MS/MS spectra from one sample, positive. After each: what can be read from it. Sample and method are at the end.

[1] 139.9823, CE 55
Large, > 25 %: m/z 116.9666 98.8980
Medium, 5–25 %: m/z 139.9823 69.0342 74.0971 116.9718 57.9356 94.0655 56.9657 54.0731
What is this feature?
Reads as inorganic or metal-containing ion. Confidence 0.80. It comes off at 248 s.

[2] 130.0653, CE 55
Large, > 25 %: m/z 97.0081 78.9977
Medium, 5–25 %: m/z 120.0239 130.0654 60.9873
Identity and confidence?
The ion is C9H8N+. Some main peaks are unassigned, so the spectrum may be mixed. The spectrum may be mixed. It comes off at 244 s.

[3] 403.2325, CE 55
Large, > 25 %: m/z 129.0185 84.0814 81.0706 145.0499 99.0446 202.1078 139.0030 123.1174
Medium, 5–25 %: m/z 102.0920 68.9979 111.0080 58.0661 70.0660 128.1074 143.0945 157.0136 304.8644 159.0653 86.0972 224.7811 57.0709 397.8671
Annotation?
Fragments with one fitting formula: 157.0136 C6H5O5+, 145.0499 C6H9O4+, 129.0185 C5H5O4+, 128.1074 C7H14NO+, 123.1174 C9H15+, 111.0080 C5H3O3+, 102.0920 C5H12NO+, 99.0446 C5H7O2+, 86.0972 C5H12N+, 84.0814 C5H10N+, 81.0706 C6H9+. Commonly read as 84.0814 (lysine or pipecolate immonium), though other structures fit. No confident formula. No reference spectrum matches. It comes off at 247 s.

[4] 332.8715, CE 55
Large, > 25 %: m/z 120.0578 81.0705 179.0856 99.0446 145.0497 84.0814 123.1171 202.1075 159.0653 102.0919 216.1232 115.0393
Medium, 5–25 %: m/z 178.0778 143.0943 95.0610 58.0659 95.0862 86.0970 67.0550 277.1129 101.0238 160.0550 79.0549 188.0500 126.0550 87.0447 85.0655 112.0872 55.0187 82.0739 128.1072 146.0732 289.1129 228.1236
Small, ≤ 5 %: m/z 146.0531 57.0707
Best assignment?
Fragments with one fitting formula: 128.1072 C7H14NO+, 126.0550 C6H8NO2+, 123.1171 C9H15+, 115.0393 C5H7O3+, 112.0872 C5H10N3+, 102.0919 C5H12NO+, 101.0238 C4H5O3+, 99.0446 C5H7O2+, 95.0862 C7H11+, 95.0610 C5H7N2+, 87.0447 C4H7O2+, 86.0970 C5H12N+, 85.0655 C5H9O+, 84.0814 C5H10N+, 81.0705 C6H9+, 79.0549 C6H7+, 67.0550 C5H7+. Commonly read as 84.0814 (lysine or pipecolate immonium), though other structures fit. No confident formula. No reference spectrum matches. The spectrum may be mixed. It comes off at 245 s.

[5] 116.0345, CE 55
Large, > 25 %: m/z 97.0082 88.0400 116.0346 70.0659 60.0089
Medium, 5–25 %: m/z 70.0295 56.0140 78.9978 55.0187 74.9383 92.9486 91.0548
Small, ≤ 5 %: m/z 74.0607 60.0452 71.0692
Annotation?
C4H6NO3+; most likely C4H5NO3 as [M+H]+. No structure assigned. It comes off at 256 s.

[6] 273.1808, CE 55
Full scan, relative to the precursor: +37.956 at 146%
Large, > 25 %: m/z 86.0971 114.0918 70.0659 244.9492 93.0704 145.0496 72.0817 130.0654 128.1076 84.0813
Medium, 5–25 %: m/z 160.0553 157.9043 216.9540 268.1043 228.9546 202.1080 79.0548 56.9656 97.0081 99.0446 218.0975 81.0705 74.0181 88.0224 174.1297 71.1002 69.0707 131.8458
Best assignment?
Tentative composition C13H25N2O4+. The call may need more than this one scan. Confidence 0.79. It comes off at 256 s.
Peaks: 202.1080 C9H16NO4+; 145.0496 C6H9O4+; 130.0654 C9H8N+; 128.1076 C7H14NO+; 114.0918 C6H12NO+; 99.0446 C5H7O2+; 93.0704 C7H9+; 86.0971 C5H12N+; 84.0813 C5H10N+; 81.0705 C6H9+; 79.0548 C6H7+; 72.0817 C4H10N+; 70.0659 C4H8N+; 69.0707 C5H9+

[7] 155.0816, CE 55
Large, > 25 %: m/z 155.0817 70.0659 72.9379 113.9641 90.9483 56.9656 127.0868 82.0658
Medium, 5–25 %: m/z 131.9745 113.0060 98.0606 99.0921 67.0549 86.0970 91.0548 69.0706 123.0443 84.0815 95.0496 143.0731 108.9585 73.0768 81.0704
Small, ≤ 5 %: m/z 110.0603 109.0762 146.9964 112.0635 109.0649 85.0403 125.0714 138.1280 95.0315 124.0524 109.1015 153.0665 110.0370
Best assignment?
[M+H]+ of C7H10N2O2; probably Cyclo-prolylglycine, O=C1NCC(=O)N2CCCC12 or a near isomer. The spectrum may be mixed. It comes off at 254 s.

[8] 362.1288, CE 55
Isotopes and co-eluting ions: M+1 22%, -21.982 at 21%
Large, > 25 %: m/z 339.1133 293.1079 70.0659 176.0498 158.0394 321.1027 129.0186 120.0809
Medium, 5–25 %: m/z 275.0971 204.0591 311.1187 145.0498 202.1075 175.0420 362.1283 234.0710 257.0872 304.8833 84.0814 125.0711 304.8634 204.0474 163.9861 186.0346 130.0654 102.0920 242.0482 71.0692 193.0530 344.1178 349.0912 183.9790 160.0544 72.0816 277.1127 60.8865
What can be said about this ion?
Fragments with one fitting formula: 130.0654 C9H8N+, 129.0186 C5H5O4+, 125.0711 C6H9N2O+, 120.0809 C8H10N+, 102.0920 C5H12NO+, 84.0814 C5H10N+, 72.0816 C4H10N+, 70.0659 C4H8N+. Commonly read as 120.0809 (phenylalanine immonium), 70.0659 (proline immonium), though other structures fit. No confident formula. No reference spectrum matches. It comes off at 246 s.

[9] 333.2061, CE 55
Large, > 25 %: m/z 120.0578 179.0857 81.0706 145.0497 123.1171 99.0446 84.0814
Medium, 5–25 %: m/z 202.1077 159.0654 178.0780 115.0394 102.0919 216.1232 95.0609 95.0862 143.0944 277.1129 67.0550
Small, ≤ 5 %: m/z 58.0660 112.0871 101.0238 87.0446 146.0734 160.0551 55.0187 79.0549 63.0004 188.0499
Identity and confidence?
Fragments with one fitting formula: 123.1171 C9H15+, 115.0394 C5H7O3+, 102.0919 C5H12NO+, 99.0446 C5H7O2+, 95.0862 C7H11+, 95.0609 C5H7N2+, 84.0814 C5H10N+, 81.0706 C6H9+, 67.0550 C5H7+. Commonly read as 84.0814 (lysine or pipecolate immonium), though other structures fit. No confident formula. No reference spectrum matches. The spectrum may be mixed. It comes off at 248 s.

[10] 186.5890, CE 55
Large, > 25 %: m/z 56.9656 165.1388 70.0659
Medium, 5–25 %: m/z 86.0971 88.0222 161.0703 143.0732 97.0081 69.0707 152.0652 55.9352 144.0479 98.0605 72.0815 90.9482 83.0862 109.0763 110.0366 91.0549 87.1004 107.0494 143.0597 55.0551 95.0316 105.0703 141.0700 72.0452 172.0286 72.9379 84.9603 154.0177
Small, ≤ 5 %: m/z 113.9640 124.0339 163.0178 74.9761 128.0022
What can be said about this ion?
No confident formula. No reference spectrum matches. The spectrum may be mixed. It comes off at 245 s.

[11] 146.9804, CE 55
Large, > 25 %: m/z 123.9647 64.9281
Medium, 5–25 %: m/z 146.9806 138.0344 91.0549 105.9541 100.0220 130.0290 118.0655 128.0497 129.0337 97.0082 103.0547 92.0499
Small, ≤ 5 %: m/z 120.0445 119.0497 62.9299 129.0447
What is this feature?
Reads as inorganic or metal-containing ion. Confidence 0.80. It comes off at 253 s.

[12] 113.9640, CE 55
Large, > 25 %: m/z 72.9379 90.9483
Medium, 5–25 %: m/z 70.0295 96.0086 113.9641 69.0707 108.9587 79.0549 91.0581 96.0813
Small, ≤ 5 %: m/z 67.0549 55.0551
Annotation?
Reads as iron adduct ion (FeC2H4NO+). Confidence 0.97. The spectrum may be mixed. It comes off at 253 s.

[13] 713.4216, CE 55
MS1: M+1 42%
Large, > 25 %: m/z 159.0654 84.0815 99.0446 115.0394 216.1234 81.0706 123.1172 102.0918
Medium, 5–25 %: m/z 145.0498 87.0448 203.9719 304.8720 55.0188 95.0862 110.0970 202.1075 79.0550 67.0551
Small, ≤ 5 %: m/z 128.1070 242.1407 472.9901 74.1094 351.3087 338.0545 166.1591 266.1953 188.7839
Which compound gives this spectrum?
Fragments with one fitting formula: 123.1172 C9H15+, 115.0394 C5H7O3+, 110.0970 C7H12N+, 102.0918 C5H12NO+, 99.0446 C5H7O2+, 95.0862 C7H11+, 87.0448 C4H7O2+, 84.0815 C5H10N+, 81.0706 C6H9+, 79.0550 C6H7+. Commonly read as 84.0815 (lysine or pipecolate immonium), though other structures fit. Candidate ion formulas, none certain: C36H61N2O12+, score 0.37. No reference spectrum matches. It comes off at 253 s.

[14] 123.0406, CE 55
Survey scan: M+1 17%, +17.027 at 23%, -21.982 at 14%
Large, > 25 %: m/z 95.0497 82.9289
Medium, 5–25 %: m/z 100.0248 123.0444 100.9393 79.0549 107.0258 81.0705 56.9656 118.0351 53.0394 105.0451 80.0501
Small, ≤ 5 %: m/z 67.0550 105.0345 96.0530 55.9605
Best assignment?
No confident formula. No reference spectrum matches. It comes off at 252 s.

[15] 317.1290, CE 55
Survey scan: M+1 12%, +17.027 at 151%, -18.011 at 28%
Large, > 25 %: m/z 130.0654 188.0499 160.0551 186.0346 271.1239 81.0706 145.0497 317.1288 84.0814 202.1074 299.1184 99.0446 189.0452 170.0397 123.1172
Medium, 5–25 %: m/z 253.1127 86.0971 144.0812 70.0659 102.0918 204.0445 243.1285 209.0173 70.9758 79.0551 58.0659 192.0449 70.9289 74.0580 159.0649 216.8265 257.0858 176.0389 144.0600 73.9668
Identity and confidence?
Tentative composition C20H17N2O2+. Another ion of the same compound would help confirm this. Confidence 0.62. It comes off at 245 s.
Peaks: 317.1288 C20H17N2O2+ (precursor); 299.1184 C20H15N2O+; 271.1239 C19H15N2+; 144.0812 C10H10N+; 130.0654 C9H8N+; 99.0446 C5H7O2+; 81.0706 C6H9+; 79.0551 C6H7+; 70.0659 C4H8N+; 58.0659 C3H8N+

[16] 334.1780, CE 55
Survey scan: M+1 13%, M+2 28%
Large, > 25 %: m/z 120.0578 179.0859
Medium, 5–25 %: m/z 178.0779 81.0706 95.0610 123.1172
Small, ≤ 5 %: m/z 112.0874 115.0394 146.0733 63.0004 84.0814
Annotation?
Candidate ion formulas, none certain: C15H29NO5P+, score 0.54; C16H29ClNO4+, score 0.22. If right, neutral C15H28NO5P, [M+H]+. If C15H29NO5P+: peaks explained: 179.0859 C14H11+, 123.1172 C9H15+, 81.0706 C6H9+. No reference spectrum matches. It comes off at 253 s.

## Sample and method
Organism: Bacteroides thetaiotaomicron
Instrument: Thermo Q-Exactive HF
This injection: treatment: 13C-labelled inulin tracer; method: Fmoc-derivatization-LC-HRMS; material: microbial cells; strain: ATCC 29148; time: 24 h
Data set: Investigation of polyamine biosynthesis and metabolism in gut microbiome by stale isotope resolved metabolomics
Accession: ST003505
